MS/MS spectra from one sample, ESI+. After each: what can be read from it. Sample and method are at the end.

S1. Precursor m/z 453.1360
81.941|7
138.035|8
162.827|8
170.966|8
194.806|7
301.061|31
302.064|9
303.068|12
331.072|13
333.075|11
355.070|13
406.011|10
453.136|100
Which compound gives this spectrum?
Ion formula probably C19H26NaO11+. This ion alone may not settle the call. Eluted at 136 s.

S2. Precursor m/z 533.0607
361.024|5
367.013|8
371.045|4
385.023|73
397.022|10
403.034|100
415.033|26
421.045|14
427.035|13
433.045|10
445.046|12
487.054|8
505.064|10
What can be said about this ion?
Tentative formulas, best first: C14H22NaO20+ (score 0.19, explains 100%); C20H21O15S+ (score 0.16, explains 98%). Eluted at 136 s.

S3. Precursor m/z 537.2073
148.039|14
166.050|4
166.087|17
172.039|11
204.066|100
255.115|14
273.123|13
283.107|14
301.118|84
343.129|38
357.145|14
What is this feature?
Ion C25H33N2O11+, likely [M+H]+ of C25H32N2O11; structure open. Estimated probability 0.70. Eluted at 137 s.
Annotated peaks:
- m/z 148.039 C8H6NO2+
- m/z 166.050 C8H8NO3+
- m/z 166.087 C9H12NO2+
- m/z 172.039 C10H6NO2+
- m/z 204.066 C11H10NO3+
- m/z 273.123 C15H17N2O3+
- m/z 301.118 C16H17N2O4+
- m/z 343.129 C18H19N2O5+ loss of C7H14O6
- m/z 357.145 C19H21N2O5+ loss of C6H12O6

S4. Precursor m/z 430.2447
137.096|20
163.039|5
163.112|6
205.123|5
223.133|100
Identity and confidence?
Ion formula probably C21H36NO8+. Estimated probability 0.66. Eluted at 138 s.
Annotated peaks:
- m/z 137.096 C9H13O+
- m/z 163.039 C9H7O3+
- m/z 163.112 C11H15O+
- m/z 205.123 C13H17O2+
- m/z 223.133 C13H19O3+

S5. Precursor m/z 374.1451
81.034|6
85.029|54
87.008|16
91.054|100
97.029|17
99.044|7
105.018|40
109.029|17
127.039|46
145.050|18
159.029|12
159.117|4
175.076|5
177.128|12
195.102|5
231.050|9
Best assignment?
[M+NH4]+ of C16H20O9; a weak lead is O=C(O)CC(=O)OCC1OC(OCc2ccccc2)C(O)C(O)C1O or something close to it. Estimated probability 0.56. Eluted at 140 s.
Chance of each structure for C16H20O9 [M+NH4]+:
- O=C(O)CC(=O)OCC1OC(OCc2ccccc2)C(O)C(O)C1O, p=0.56
- not listed, p=0.44
Annotated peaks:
- m/z 81.034 C5H5O+
- m/z 85.029 C4H5O2+
- m/z 87.008 C3H3O3+
- m/z 91.054 C7H7+
- m/z 97.029 C5H5O2+
- m/z 99.044 C5H7O2+
- m/z 105.018 C3H5O4+
- m/z 109.029 C6H5O2+
- m/z 127.039 C6H7O3+
- m/z 145.050 C6H9O4+
- m/z 159.029 C6H7O5+
- m/z 159.117 C12H15+
- m/z 175.076 C11H11O2+ loss of C5H13NO7
- m/z 177.128 C12H17O+ loss of C4H7NO8
- m/z 195.102 C11H15O3+ loss of C5H9NO6
- m/z 231.050 C9H11O7+ loss of C7H13NO2

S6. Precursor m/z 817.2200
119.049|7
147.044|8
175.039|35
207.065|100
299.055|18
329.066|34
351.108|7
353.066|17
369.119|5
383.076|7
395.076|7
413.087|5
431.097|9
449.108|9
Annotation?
[M+H]+ of C38H40O20; a weak lead is 7-O-(6-sinapoylglucosyl)isoorientin, COc1cc(C=CC(=O)OCC2OC(Oc3cc4oc(-c5ccc(O)c(O)c5)cc(=O)c4c(O)c3C3OC(CO)C(O)C(O)C3O)C(O)C(O)C2O)cc(OC)c1O or something close to it. Estimated probability 0.53. Eluted at 144 s.
Chance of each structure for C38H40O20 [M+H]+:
- 7-O-(6-sinapoylglucosyl)isoorientin, COc1cc(C=CC(=O)OCC2OC(Oc3cc4oc(-c5ccc(O)c(O)c5)cc(=O)c4c(O)c3C3OC(CO)C(O)C(O)C3O)C(O)C(O)C2O)cc(OC)c1O, p=0.27
- not listed, p=0.73
Annotated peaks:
- m/z 119.049 C8H7O+
- m/z 147.044 C9H7O2+
- m/z 175.039 C10H7O3+
- m/z 207.065 C11H11O4+
- m/z 299.055 C16H11O6+
- m/z 329.066 C17H13O7+
- m/z 351.108 C17H19O8+
- m/z 353.066 C19H13O7+
- m/z 369.119 C17H21O9+
- m/z 383.076 C20H15O8+
- m/z 395.076 C21H15O8+
- m/z 413.087 C21H17O9+
- m/z 431.097 C21H19O10+
- m/z 449.108 C21H21O11+

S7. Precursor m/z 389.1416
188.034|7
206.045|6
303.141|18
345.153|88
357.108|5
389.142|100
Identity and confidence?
Ion formula probably C15H26NaO10+. Estimated probability 0.51. Eluted at 146 s.
Annotated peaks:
- m/z 303.141 C12H24NaO7+ loss of C3H2O3
- m/z 345.153 C14H26NaO8+ loss of CO2
- m/z 389.142 C15H26NaO10+ precursor

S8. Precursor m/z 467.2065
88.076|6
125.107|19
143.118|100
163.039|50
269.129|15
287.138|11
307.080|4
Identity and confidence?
Tentative formulas, best first: C19H35N2O9S+ (score 0.60, explains 98%). Assuming C19H35N2O9S+: peaks explained: 307.080 C7H19N2O9S+, 287.138 C16H19N2O3+, 269.129 C16H17N2O2+, 163.039 C9H7O3+, 143.118 C7H15N2O+, 125.107 C7H13N2+, 88.076 C4H10NO+. Eluted at 147 s.

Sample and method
Species: Cucumis melo
Mass spectrometer: Q Exactive
Study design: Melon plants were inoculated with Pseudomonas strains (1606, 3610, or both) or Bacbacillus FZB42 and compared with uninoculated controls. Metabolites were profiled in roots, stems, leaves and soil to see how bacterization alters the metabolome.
Treatment: Pseudomonas 1606
Material: leaf 3
Dataset: bacterized plants
Tags: Bacterized plants
